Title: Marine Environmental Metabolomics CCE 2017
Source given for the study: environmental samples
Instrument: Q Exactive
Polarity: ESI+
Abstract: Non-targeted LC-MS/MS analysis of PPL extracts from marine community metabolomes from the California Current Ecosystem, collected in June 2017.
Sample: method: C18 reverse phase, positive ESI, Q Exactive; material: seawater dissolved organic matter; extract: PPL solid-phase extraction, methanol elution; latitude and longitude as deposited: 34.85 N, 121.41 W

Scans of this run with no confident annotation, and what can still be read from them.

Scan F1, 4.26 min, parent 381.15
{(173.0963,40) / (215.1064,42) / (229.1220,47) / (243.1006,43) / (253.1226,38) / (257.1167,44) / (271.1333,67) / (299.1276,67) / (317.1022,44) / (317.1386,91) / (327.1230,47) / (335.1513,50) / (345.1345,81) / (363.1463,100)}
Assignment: Probably not a sample metabolite as such: calcium adduct ion, CaC14H31NO6S+.

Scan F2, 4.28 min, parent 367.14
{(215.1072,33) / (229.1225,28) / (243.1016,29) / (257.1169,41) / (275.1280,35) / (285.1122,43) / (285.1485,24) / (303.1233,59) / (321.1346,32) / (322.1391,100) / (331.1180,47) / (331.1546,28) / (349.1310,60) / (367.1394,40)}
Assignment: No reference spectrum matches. Formula: undetermined.

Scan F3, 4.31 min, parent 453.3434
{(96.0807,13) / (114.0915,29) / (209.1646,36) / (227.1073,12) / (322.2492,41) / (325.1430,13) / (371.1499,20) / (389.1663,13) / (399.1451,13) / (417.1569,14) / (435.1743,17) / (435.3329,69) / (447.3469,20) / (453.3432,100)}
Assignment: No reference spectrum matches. Formula: undetermined. Small ions: 114.0915 C6H12NO+, 96.0807 C6H10N+.

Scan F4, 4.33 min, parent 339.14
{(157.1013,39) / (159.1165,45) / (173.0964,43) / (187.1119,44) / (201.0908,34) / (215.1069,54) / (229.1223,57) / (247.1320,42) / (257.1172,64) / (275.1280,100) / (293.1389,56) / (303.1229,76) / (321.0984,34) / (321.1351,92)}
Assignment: Probably not a sample metabolite as such: calcium adduct ion, CaC17H28O2Cl+.

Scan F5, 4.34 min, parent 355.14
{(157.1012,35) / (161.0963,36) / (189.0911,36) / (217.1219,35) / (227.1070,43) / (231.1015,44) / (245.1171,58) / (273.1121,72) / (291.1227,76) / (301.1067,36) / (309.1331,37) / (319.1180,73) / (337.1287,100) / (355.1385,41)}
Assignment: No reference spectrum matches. Formula: undetermined.

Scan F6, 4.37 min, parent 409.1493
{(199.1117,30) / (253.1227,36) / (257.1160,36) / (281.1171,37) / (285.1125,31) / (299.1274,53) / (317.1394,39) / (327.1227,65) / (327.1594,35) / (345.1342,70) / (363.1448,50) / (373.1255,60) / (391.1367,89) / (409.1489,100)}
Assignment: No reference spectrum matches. Formula: undetermined.

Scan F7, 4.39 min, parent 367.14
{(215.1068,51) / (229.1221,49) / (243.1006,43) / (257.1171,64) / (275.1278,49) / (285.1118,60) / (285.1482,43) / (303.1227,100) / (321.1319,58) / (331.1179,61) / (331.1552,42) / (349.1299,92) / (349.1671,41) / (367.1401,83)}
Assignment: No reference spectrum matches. Formula: undetermined.

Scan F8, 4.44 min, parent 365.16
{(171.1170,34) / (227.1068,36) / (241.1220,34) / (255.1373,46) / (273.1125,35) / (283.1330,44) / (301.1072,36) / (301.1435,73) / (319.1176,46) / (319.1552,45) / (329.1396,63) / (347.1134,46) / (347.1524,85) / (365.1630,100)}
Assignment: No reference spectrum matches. Formula: undetermined. Small ions: 171.1170 C13H15+.

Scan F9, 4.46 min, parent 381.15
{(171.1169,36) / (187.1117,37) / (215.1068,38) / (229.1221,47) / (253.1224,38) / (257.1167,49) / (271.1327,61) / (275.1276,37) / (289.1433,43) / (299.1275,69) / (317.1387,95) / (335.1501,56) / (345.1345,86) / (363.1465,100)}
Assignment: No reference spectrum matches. Formula: undetermined. Small ions: 171.1169 C13H15+.

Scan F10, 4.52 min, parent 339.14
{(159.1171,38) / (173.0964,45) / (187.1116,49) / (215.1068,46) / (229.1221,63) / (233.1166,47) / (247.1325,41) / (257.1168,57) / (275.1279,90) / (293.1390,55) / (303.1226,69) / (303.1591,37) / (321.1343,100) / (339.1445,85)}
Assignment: Probably not a sample metabolite as such: calcium adduct ion, CaC17H28O2Cl+.

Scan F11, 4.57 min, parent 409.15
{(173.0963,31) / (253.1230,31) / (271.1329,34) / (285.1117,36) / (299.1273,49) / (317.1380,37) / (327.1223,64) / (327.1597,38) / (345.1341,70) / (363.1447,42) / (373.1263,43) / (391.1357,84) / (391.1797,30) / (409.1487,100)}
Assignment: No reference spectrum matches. Formula: undetermined.

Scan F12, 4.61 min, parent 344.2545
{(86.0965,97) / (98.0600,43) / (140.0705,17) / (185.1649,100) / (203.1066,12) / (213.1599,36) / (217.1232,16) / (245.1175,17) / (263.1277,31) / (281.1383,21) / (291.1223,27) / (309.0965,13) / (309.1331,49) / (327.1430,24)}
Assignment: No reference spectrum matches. Formula: undetermined. Small ions: 140.0705 C7H10NO2+, 98.0600 C5H8NO+, 86.0965 C5H12N+. Often a marker: 86.0965 (leucine or isoleucine immonium); isomers are possible.

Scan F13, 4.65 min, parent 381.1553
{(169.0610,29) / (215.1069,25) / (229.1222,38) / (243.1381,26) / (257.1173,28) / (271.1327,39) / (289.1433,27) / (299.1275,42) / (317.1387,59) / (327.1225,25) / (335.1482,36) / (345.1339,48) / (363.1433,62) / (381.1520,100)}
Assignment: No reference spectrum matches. Formula: undetermined. Small ions: 169.0610 C7H9N2O3+.

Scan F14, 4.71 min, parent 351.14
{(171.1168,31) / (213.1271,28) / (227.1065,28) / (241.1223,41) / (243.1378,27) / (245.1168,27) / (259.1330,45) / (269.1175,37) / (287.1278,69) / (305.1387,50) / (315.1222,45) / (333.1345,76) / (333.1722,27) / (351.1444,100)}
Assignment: Probably not a sample metabolite as such: calcium adduct ion, CaC18H28O2Cl+.

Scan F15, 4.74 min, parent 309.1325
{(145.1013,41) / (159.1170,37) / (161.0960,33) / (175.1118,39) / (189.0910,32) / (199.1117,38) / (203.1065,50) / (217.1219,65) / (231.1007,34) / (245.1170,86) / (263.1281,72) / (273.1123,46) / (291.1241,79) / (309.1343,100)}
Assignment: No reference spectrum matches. Formula: undetermined.
